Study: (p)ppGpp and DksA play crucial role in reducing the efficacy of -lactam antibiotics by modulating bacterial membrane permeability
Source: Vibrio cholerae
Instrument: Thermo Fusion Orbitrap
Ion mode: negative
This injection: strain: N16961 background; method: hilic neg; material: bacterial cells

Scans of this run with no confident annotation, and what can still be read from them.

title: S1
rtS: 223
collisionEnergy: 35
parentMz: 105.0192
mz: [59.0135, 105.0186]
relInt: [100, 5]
Ion formula C3H5O4-; adduct and structure open. This scan alone may not settle the call. (p = 0.98).
Peak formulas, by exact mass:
  105.0186 C3H5O4- precursor
  59.0135 C2H3O2- (CH2O2 lost)

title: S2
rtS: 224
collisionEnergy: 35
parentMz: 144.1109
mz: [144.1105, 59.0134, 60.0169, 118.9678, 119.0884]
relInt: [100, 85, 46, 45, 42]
Ion formula C8H15O2-; adduct and structure open. The selected precursor is its M+1 isotope peak.

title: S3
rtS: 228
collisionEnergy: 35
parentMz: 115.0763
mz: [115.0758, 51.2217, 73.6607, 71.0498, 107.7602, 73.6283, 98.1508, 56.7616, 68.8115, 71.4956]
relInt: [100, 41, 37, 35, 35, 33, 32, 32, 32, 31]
Ion formula C6H11O2-; adduct and structure open. This scan alone may not settle the call. Much of the strong signal is not assigned to this ion.

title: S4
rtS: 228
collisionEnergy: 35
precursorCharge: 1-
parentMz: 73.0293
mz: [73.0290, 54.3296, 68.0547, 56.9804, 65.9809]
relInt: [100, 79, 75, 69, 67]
Ion formula C3H5O2-; adduct and structure open. Possibly formed in the source. Much of the strong signal is not assigned to this ion.

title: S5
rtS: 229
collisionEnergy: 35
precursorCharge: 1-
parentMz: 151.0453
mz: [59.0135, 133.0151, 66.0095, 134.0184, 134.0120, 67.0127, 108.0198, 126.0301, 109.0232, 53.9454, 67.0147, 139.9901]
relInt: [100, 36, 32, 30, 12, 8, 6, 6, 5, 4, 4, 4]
Ion formula C5H4N5O-; adduct and structure open. The selected precursor is its M+1 isotope peak.

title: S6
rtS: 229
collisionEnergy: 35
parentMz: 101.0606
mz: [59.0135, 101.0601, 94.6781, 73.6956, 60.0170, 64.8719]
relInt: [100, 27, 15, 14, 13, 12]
C5H9O2-; most likely C5H10O2 as [M-H]-. No structure assigned. (p = 0.78) The spectrum may be mixed.
Peak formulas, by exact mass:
  101.0601 C5H9O2- precursor
  59.0135 C2H3O2- (C3H6 lost)
Candidates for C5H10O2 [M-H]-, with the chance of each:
  Propyl acetate, CCCOC(C)=O, p=0.11
  Isopropyl acetate, CC(=O)OC(C)C, p=0.11
  something else, p=0.78

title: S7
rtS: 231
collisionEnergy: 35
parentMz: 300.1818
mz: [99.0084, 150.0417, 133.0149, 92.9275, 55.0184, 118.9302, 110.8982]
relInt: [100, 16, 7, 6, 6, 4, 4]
Tentative composition C15H26NO5-. This scan alone may not settle the call. (p = 0.82).
Peak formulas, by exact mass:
  99.0084 C4H3O3-
  55.0184 C3H3O-

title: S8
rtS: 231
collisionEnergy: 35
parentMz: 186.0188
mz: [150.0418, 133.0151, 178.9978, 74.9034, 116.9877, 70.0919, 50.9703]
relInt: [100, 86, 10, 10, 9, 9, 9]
C5H5ClN5O-; most likely C5H6ClN5O as [M-H]-. No structure assigned. (p = 0.84).
Peak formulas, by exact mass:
  150.0418 C5H4N5O- (HCl lost)

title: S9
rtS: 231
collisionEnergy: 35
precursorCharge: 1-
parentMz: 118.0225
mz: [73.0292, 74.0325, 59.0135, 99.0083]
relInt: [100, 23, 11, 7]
C4H5O4-; most likely C4H6O4 as [M-H]-. No structure assigned. The selected precursor is its M+1 isotope peak. (p = 0.77)

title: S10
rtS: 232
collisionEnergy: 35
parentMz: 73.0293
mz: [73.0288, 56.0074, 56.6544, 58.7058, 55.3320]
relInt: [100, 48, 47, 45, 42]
Ion formula C3H5O2-; adduct and structure open. Possibly formed in the source. Much of the strong signal is not assigned to this ion.

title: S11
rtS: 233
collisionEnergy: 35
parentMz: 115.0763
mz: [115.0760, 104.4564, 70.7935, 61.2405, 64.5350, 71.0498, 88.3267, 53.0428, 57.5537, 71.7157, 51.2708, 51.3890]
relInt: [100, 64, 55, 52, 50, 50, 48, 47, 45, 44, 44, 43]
Ion formula C6H11O2-; adduct and structure open. This scan alone may not settle the call. Much of the strong signal is not assigned to this ion.

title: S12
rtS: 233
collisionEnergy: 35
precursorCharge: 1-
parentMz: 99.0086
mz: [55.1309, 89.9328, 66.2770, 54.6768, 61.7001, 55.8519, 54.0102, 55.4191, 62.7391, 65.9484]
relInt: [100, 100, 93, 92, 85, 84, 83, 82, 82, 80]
Ion formula C4H3O3-; adduct and structure open. Another ion of the same compound would help confirm this. Much of the strong signal is not assigned to this ion.

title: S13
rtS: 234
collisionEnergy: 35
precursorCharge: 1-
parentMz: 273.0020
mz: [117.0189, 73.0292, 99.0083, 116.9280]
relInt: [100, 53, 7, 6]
Formula candidates: C6H10O10P- (score 0.79, explains 56%). Top candidate: [M-H]- of C6H11O10P. If C6H10O10P-: peaks explained: 117.0189 C4H5O4-, 99.0083 C4H3O3-, 73.0292 C3H5O2-.

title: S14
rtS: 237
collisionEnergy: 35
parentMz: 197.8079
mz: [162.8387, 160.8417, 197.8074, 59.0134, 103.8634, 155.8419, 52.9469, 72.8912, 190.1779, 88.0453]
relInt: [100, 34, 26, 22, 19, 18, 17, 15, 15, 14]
Reads as inorganic or metal-containing ion. This scan alone may not settle the call. (p = 0.78)

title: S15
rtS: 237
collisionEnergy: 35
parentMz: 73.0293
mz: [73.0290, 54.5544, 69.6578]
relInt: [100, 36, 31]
Tentative composition C3H5O2-. Possibly formed in the source.

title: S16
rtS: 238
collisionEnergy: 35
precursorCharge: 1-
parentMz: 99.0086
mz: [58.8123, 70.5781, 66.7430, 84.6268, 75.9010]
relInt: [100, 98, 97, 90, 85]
Ion formula C4H3O3-; adduct and structure open. Another ion of the same compound would help confirm this. Much of the strong signal is not assigned to this ion.

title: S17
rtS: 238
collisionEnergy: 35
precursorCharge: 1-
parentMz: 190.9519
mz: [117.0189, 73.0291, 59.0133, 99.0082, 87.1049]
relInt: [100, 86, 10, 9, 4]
Not annotated.

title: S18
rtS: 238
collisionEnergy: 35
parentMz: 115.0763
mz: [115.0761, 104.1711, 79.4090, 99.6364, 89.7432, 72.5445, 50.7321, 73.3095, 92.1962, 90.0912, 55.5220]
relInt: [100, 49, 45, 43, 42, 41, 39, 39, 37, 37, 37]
Tentative composition C6H11O2-. This scan alone may not settle the call. Much of the strong signal is not assigned to this ion.

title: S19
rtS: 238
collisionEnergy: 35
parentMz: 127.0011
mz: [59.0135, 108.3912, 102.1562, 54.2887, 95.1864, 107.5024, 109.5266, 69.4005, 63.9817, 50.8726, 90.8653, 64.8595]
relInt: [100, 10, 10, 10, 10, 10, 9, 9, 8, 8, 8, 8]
C3H4NaO4-; most likely C3H6O4 as [M+Na-2H]-. No structure assigned. Another ion of the same compound would help confirm this. (p = 0.82).
Peak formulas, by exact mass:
  59.0135 C2H3O2- (CHNaO2 lost)

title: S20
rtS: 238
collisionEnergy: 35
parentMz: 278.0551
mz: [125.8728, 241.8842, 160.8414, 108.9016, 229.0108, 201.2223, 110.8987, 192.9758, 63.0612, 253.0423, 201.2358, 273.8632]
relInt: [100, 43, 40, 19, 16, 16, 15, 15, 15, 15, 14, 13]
Tentative composition C8H13N3O6P-. Much of the strong signal is not assigned to this ion.

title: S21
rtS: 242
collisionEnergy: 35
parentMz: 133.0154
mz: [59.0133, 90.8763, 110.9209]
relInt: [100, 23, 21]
Tentative composition C5HN4O-. This scan alone may not settle the call. The spectrum may be mixed.

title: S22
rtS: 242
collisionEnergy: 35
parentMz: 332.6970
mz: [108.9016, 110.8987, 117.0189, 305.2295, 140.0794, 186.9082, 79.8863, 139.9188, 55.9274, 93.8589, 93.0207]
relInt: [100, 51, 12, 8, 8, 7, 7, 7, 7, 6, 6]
Reads as inorganic or metal-containing ion. This scan alone may not settle the call. (p = 0.78)

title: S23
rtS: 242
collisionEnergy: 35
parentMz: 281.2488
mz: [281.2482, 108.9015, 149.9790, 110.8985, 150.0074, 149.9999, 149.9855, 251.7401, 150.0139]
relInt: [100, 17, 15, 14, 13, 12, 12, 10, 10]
Tentative composition C18H33O2-.

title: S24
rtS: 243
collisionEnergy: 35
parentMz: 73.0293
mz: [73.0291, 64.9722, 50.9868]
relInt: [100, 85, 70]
Tentative composition C3H5O2-. Possibly formed in the source. Much of the strong signal is not assigned to this ion.

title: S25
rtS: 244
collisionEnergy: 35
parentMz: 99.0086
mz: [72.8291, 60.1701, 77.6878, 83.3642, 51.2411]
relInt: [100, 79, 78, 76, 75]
Ion formula C4H3O3-; adduct and structure open. Another ion of the same compound would help confirm this. Much of the strong signal is not assigned to this ion.

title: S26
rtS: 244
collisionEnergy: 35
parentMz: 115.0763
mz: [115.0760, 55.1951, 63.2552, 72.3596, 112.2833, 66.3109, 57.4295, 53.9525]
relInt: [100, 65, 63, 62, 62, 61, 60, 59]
Ion formula C6H11O2-; adduct and structure open. This scan alone may not settle the call. Much of the strong signal is not assigned to this ion.

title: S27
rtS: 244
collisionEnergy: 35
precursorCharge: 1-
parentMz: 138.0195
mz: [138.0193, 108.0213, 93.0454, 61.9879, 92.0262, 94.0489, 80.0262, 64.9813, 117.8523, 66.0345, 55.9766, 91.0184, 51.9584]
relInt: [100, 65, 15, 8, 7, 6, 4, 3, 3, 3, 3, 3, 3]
Ion formula C6H4NO3-; adduct and structure open.

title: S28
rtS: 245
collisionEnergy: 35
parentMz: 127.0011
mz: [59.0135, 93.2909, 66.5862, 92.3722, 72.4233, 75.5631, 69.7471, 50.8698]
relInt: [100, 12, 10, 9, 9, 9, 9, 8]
Likely Glyceric acid, O=C(O)C(O)CO (C3H6O4, [M+Na-2H]-). Another ion of the same compound would help confirm this. (p = 0.73).
Peak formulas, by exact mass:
  59.0135 C2H3O2- acetate or sugar cross-ring ion

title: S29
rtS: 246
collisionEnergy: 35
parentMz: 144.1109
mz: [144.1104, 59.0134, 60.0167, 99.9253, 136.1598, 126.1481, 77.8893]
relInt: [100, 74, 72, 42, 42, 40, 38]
Ion formula C8H15O2-; adduct and structure open. The selected precursor is its M+1 isotope peak.
